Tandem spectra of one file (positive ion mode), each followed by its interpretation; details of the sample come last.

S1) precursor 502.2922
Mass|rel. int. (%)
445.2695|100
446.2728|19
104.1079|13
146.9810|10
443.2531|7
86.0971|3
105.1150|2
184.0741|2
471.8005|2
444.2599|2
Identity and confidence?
Likely formula C23H46NO7P ([M+Na]+, ion C23H46NNaO7P+). Likely class: Glycerophospholipids. Elutes at 430 s.

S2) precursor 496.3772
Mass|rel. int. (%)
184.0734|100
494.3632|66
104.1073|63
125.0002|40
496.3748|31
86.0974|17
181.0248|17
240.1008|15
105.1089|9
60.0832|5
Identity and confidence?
Fragments: 184.0734 C5H15NO4P+, 104.1073 C5H14NO+. Probably LPC O-17:0, C25H54NO6P, as [M+H]+. Elutes at 450 s.

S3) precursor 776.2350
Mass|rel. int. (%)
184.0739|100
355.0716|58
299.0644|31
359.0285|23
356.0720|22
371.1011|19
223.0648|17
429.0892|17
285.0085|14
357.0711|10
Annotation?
Reads as siloxane background ion. Elutes at 629 s.

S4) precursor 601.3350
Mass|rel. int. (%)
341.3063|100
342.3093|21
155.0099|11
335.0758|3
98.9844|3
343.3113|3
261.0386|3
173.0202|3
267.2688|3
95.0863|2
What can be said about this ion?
Probably LPI 18:0, C27H53O12P, as [M+H]+. Elutes at 440 s.

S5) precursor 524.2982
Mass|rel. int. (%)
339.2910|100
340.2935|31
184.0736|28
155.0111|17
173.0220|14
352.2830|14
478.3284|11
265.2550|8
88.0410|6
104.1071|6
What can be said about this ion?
A weak lead: LPS 18:1, C24H46NO9P, [M+H]+. Elutes at 420 s.

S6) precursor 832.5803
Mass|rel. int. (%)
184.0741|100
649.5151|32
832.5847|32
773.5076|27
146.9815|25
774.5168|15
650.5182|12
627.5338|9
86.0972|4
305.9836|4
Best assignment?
Precursor loses C3H9N to 773.5076. Ion formula probably C46H84NNaO8P+. Likely class: Glycerophospholipids. Elutes at 560 s.

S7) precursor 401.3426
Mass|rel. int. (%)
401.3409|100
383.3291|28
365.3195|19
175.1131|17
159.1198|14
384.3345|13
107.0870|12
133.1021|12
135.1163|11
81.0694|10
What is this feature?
Composition C27H45O2+; not identified further. This scan alone may not settle the call. Elutes at 567 s.

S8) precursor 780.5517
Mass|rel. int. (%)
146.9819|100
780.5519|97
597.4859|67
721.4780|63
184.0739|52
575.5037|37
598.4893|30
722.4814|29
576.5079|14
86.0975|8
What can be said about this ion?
Precursor loses C3H9N to 721.4780. A weak lead: PC 34:2, C42H80NO8P, [M+Na]+. Elutes at 534 s.

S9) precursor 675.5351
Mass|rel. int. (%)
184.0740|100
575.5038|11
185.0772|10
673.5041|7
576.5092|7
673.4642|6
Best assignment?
Ranked ion formulas (unconfirmed): C37H75N2O6S+ 0.41. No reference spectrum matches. Elutes at 613 s.

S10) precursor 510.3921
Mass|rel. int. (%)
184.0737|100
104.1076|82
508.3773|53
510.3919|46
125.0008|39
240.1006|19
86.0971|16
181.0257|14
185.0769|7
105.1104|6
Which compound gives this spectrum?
Fragments: 184.0737 C5H15NO4P+, 104.1076 C5H14NO+. Likely formula C26H56NO6P ([M+H]+, ion C26H57NO6P+). Likely class: Glycerophospholipids. Elutes at 471 s.

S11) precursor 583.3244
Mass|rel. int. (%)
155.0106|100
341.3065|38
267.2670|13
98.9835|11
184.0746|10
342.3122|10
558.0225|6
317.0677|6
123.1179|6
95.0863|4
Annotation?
Probably LPI 18:0, C27H53O12P, as [M+H-H2O]+. Elutes at 439 s.

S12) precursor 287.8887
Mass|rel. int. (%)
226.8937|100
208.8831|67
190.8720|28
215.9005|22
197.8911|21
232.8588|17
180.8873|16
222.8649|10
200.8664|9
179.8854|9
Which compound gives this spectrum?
Reads as inorganic or metal-containing ion. Elutes at 807 s.

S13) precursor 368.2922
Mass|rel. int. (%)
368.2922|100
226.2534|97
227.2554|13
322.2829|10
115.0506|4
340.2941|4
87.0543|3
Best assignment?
Ranked ion formulas (unconfirmed): C20H38N3O3+ 0.17. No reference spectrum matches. Elutes at 410 s.

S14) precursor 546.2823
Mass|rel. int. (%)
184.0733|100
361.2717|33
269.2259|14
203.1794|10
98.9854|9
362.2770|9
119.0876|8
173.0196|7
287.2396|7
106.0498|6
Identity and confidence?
Fragments: 203.1794 C15H23+, 184.0733 C5H15NO4P+, 98.9854 H4O4P+. A weak lead: LPS 20:4, C26H44NO9P, [M+H]+. Elutes at 400 s.

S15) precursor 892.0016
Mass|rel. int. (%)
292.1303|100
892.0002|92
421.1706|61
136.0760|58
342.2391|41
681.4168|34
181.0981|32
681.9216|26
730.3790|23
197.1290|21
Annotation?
Fragments with one fitting formula: 136.0760 C8H10NO+. No confident formula. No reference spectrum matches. Elutes at 288 s.

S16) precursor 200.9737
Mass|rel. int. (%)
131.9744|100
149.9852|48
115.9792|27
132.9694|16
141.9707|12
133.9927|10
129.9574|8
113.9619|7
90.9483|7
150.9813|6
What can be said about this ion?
Reads as inorganic or metal-containing ion. Elutes at 804 s.

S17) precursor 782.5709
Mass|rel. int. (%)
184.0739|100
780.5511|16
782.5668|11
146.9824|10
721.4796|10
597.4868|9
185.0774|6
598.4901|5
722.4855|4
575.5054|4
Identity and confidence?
Ion formula probably C44H81NO8P+. Likely class: Glycerophospholipids. Elutes at 529 s.

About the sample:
Source given for the study: food metagenome
Acquired on: maXis
This injection: extract: ethanol-water (19:1); method: C18 reverse phase, positive ESI, maXis Impact HD; material: cooked minced meat
Study: GFOP - Food - Italy - Italy plate2
Tags: food, Italy
Accession: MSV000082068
